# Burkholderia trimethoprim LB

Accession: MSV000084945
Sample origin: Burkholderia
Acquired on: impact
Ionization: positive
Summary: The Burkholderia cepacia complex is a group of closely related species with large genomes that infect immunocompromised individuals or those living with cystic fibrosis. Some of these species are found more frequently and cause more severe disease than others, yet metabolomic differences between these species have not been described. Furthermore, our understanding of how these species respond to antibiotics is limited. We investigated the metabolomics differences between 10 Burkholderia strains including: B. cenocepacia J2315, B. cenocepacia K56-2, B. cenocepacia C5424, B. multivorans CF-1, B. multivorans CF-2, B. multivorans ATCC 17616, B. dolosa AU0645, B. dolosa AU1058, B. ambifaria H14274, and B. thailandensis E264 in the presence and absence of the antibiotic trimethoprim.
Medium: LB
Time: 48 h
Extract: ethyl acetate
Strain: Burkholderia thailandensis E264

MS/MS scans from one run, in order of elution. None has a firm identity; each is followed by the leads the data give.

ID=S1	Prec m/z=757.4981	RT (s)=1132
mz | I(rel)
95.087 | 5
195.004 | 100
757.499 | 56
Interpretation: C39H75NaO10P+; most likely C39H75O10P as [M+Na]+. No structure assigned. Class: Glycerophospholipids. (p = 0.90)

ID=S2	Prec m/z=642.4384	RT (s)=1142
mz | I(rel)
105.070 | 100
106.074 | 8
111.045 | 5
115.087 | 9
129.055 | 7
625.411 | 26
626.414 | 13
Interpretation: Mass differences fit NH3 to 625.411. Fragments: 625.411 C38H57O7+, 105.070 C8H9+. Ion formula probably C38H60NO7+. (p = 0.63).
Structure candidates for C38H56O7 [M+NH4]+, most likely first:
CCCCCCCCCCCCCCCC(=O)OCC(O)C1OC(c2ccc(C)cc2)OC2COC(c3ccc(C)cc3)OC21 (in silico), p=0.16
not listed, p=0.84

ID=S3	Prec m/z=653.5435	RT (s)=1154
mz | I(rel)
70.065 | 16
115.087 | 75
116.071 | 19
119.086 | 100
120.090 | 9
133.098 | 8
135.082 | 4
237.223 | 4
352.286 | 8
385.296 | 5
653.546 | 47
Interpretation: C38H73N2O6+; most likely C38H72N2O6 as [M+H]+. No structure assigned. Class: Carboxylic acids and derivatives. This scan alone may not settle the call. (p = 0.79).
Structure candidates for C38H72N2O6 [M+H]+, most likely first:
CC(C)CCCCCCCCCCCC(CC(=O)NC(CCCN)C(=O)O)OC(=O)CC(=O)CCCCCCCCCCC(C)C (in silico), p=0.12
not listed, p=0.88

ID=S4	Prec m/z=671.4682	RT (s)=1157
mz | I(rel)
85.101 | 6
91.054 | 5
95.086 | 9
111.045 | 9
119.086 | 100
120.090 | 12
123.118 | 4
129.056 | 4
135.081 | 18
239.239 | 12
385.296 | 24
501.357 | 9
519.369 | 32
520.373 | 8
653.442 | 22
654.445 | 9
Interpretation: Fragments with one fitting formula: 135.081 C9H11O+, 119.086 C9H11+, 111.045 C6H7O2+, 95.086 C7H11+, 85.101 C6H13+. No confident formula. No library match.

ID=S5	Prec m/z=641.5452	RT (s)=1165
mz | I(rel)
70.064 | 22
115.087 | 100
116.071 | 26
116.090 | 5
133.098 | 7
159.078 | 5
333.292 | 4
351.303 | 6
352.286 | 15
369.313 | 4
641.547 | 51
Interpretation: Peaks explained: 352.286 C21H38NO3+, 351.303 C21H39N2O2+, 133.098 C5H13N2O2+, 116.071 C5H10NO2+, 115.087 C5H11N2O+, 70.064 C4H8N+. C37H73N2O6+; most likely C37H72N2O6 as [M+H]+. No structure assigned. Class: Carboxylic acids and derivatives. (p = 0.83)

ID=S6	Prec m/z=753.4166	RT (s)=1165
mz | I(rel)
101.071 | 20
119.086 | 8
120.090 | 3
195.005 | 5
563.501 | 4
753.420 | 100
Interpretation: Fragments with one fitting formula: 119.086 C9H11+, 101.071 C4H9N2O+. No confident formula. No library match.

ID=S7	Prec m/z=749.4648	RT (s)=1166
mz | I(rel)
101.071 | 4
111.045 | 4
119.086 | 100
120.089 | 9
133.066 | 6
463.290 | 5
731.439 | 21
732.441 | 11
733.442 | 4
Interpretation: Mass differences fit NH3 to 732.441. Fragments with one fitting formula: 119.086 C9H11+. Candidate ion formulas, none certain: C46H61N4O5+ 0.30. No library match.

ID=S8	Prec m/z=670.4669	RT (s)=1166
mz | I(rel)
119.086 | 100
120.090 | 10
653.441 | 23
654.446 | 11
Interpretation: Mass differences fit NH3 to 653.441. Ion formula probably C40H64NO7+. (p = 0.77)

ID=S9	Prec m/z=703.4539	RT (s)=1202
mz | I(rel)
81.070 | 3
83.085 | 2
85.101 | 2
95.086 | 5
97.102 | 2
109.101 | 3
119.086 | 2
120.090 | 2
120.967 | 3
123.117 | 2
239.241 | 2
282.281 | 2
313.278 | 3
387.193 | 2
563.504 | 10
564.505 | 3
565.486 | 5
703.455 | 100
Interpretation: Ion formula probably C42H64NaO7+. Another ion of the same compound would help confirm this.

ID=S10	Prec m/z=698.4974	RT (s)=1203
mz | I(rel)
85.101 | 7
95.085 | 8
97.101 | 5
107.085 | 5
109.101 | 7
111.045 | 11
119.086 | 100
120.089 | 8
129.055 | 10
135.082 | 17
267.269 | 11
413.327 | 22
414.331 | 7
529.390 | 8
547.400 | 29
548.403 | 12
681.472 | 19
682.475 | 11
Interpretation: Mass differences fit NH3 to 681.472. Peaks explained: 681.472 C42H65O7+, 547.400 C33H55O6+, 413.327 C24H45O5+, 267.269 C18H35O+, 119.086 C9H11+, 111.045 C6H7O2+. Ion formula probably C42H68NO7+. (p = 0.64).
Structure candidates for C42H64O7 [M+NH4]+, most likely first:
CCCCCCCCCCCCCCCCCC(=O)OCC(O)C1OC(c2ccc(C)c(C)c2)OC2COC(c3ccc(C)c(C)c3)OC21, p=0.33
not listed, p=0.67

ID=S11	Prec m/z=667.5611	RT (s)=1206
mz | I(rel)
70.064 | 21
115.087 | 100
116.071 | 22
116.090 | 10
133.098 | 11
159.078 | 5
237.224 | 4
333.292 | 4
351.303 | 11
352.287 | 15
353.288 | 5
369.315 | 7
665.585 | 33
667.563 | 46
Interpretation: Assigned ions: 116.071 C5H10NO2+, 115.087 C5H11N2O+. C39H75N2O6+; most likely C39H74N2O6 as [M+H]+. No structure assigned. Class: Carboxylic acids and derivatives. (p = 0.87).
Structure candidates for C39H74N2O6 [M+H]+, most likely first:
CCCCCCC=CCCCCCCCC(O)CC(=O)OC(CCCCCCCCCCCCC)CC(=O)NC(CCCN)C(=O)O (in silico), p=0.11
not listed, p=0.89

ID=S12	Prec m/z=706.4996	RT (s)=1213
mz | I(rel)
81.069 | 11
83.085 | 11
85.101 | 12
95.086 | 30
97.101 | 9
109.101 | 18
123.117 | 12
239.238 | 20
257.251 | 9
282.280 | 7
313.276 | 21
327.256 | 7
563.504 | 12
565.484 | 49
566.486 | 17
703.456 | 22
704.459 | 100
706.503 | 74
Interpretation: Peaks explained: 565.484 C35H65O5+, 95.086 C7H11+. The ion is C37H73NO9P+. Class: Glycerophospholipids. (p = 0.94)

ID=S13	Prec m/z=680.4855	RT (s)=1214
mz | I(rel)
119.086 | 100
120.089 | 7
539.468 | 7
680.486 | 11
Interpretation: Fragments with one fitting formula: 119.086 C9H11+. Candidate ion formulas, none certain: C37H66N3O8+ 0.15. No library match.

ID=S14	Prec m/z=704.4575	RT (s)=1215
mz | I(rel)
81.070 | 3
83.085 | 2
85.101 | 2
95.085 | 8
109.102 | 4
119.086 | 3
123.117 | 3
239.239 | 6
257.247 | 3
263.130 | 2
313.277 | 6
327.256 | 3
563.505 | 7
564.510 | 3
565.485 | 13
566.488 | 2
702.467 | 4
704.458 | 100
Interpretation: Fragments with one fitting formula: 123.117 C9H15+, 119.086 C9H11+, 109.102 C8H13+, 95.085 C7H11+, 81.070 C6H9+. No confident formula. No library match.

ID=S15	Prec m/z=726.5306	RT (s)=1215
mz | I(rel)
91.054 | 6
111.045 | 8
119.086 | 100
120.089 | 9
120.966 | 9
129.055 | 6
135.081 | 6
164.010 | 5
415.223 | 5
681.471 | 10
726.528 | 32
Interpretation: Mass differences fit C2H7N to 681.471. Fragments with one fitting formula: 135.081 C9H11O+, 129.055 C6H9O3+, 119.086 C9H11+, 111.045 C6H7O2+, 91.054 C7H7+. No confident formula. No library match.

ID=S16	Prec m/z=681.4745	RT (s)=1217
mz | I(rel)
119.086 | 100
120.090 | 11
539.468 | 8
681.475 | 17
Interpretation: Ion formula probably C42H65O7+. Another ion of the same compound would help confirm this. (p = 0.70)

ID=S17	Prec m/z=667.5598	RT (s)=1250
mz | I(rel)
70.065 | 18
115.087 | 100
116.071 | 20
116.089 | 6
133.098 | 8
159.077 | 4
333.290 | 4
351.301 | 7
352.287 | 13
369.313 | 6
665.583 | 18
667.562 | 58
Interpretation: Fragment formulas: 133.098 C5H13N2O2+, 116.071 C5H10NO2+, 115.087 C5H11N2O+, 70.065 C4H8N+. C39H75N2O6+; most likely C39H74N2O6 as [M+H]+. No structure assigned. Class: Carboxylic acids and derivatives. (p = 0.87).
Structure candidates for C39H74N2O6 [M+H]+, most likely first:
CCCCCCC=CCCCCCCCC(O)CC(=O)OC(CCCCCCCCCCCCC)CC(=O)NC(CCCN)C(=O)O (in silico), p=0.11
not listed, p=0.89

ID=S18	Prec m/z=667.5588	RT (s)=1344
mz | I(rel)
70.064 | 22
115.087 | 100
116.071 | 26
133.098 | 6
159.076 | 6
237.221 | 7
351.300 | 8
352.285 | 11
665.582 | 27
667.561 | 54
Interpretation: Assigned ions: 352.285 C21H38NO3+, 116.071 C5H10NO2+, 115.087 C5H11N2O+. C39H75N2O6+; most likely C39H74N2O6 as [M+H]+. No structure assigned. Class: Carboxylic acids and derivatives. (p = 0.86).
Structure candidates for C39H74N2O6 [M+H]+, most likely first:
CCCCCCC=CCCCCCCCC(O)CC(=O)OC(CCCCCCCCCCCCC)CC(=O)NC(CCCN)C(=O)O (in silico), p=0.11
not listed, p=0.89

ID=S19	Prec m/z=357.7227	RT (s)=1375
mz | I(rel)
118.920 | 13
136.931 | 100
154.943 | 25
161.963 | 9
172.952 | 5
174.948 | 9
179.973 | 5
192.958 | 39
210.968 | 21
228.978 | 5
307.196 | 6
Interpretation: Likely inorganic or metal-containing ion. (p = 0.80)
